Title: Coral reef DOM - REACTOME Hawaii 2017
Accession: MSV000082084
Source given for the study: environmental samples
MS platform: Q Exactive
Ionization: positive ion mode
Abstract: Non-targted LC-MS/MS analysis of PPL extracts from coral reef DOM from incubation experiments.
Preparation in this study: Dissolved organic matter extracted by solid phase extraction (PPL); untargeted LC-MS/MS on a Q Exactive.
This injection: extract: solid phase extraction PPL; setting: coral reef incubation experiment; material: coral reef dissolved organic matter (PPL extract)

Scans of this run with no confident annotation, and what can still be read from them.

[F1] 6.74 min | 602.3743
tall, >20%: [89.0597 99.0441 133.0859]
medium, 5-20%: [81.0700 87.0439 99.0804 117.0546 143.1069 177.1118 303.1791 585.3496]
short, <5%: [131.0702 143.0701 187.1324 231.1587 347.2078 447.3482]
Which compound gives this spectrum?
Low-mass fragments fit 143.1069 C8H15O2+, 133.0859 C6H13O3+, 117.0546 C5H9O3+, 99.0804 C6H11O+, 99.0441 C5H7O2+, 89.0597 C4H9O2+, 87.0439 C4H7O2+, 81.0700 C6H9+. Commonly read as 133.0859 (polyethylene glycol unit), 89.0597 (polyethylene glycol unit), though other structures fit.

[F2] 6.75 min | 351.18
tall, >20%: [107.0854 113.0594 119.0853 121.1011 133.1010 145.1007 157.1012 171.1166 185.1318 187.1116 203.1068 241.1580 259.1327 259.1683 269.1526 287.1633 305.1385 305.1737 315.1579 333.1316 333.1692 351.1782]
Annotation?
Low-mass fragments fit 171.1166 C13H15+, 157.1012 C12H13+, 145.1007 C11H13+, 133.1010 C10H13+, 121.1011 C9H13+, 119.0853 C9H11+, 113.0594 C6H9O2+, 107.0854 C8H11+.

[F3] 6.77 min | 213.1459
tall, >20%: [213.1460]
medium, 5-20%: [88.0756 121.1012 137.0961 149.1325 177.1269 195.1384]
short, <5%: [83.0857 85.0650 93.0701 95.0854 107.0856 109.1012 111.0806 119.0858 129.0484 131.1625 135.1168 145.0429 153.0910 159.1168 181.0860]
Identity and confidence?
Low-mass fragments fit 153.0910 C9H13O2+, 137.0961 C9H13O+.

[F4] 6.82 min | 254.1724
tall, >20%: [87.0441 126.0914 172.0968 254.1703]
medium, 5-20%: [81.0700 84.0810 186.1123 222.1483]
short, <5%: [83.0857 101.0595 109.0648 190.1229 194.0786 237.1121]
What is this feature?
Low-mass fragments fit 101.0595 C5H9O2+, 87.0441 C4H7O2+, 84.0810 C5H10N+, 83.0857 C6H11+. Commonly read as 84.0810 (lysine or pipecolate immonium), though other structures fit.

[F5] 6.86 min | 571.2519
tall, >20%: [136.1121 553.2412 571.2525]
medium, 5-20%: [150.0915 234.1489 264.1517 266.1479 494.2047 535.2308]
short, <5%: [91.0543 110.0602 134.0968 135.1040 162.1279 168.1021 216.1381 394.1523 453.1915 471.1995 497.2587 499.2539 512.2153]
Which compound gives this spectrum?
Low-mass fragments fit 168.1021 C9H14NO2+, 162.1279 C11H16N+, 150.0915 C9H12NO+, 136.1121 C9H14N+, 134.0968 C9H12N+, 110.0602 C6H8NO+, 91.0543 C7H7+.

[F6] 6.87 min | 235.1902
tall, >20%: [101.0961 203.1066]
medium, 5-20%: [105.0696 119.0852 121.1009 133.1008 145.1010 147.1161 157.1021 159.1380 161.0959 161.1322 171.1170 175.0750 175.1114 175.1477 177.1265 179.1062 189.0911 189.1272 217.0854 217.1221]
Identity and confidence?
Low-mass fragments fit 159.1380 C9H19O2+, 101.0961 C6H13O+.

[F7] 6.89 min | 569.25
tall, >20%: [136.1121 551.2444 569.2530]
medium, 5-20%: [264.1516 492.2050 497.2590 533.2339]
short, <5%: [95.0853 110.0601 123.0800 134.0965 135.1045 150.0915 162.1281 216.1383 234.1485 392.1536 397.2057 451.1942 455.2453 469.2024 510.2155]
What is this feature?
Low-mass fragments fit 162.1281 C11H16N+, 150.0915 C9H12NO+, 136.1121 C9H14N+, 134.0965 C9H12N+.

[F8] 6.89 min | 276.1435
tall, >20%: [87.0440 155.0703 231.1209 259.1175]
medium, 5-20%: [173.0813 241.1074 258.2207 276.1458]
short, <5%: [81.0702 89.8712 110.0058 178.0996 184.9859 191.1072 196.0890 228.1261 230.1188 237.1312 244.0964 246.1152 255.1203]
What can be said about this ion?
Low-mass fragments fit 173.0813 C8H13O4+, 155.0703 C8H11O3+, 87.0440 C4H7O2+.

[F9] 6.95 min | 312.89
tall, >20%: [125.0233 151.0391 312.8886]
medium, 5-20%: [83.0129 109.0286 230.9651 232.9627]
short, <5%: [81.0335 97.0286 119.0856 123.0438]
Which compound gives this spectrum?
Low-mass fragments fit 109.0286 C6H5O2+, 83.0129 C4H3O2+.

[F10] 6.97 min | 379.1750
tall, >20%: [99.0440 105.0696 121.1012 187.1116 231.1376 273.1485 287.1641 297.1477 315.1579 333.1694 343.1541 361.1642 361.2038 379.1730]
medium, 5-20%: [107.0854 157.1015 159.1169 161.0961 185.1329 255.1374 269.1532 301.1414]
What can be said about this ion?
Low-mass fragments fit 159.1169 C12H15+, 157.1015 C12H13+, 121.1012 C9H13+, 107.0854 C8H11+, 105.0696 C8H9+, 99.0440 C5H7O2+.

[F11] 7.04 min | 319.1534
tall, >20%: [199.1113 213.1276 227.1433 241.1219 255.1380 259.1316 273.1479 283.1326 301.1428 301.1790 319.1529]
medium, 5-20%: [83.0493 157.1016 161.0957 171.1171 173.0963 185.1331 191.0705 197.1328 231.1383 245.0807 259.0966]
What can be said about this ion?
Low-mass fragments fit 171.1171 C13H15+, 161.0957 C11H13O+, 157.1016 C12H13+, 83.0493 C5H7O+.

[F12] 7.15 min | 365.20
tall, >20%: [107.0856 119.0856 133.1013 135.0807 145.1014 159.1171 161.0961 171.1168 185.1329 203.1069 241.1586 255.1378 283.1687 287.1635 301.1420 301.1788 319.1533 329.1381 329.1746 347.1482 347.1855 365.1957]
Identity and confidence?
Reads as calcium adduct ion (CaC16H36NO3Cl+).

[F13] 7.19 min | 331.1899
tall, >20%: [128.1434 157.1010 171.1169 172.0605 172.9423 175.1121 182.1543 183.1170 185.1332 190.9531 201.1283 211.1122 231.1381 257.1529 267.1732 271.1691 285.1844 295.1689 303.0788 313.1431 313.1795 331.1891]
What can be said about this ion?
Low-mass fragments fit 171.1169 C13H15+, 157.1010 C12H13+, 128.1434 C8H18N+.

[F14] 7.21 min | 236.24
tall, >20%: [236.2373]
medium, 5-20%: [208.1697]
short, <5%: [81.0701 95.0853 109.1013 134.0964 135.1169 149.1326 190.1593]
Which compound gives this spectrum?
Unknown.

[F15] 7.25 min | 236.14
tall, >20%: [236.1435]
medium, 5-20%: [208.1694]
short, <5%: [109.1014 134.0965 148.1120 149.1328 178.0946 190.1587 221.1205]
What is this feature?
Low-mass fragments fit 148.1120 C10H14N+, 134.0965 C9H12N+, 109.1014 C8H13+.
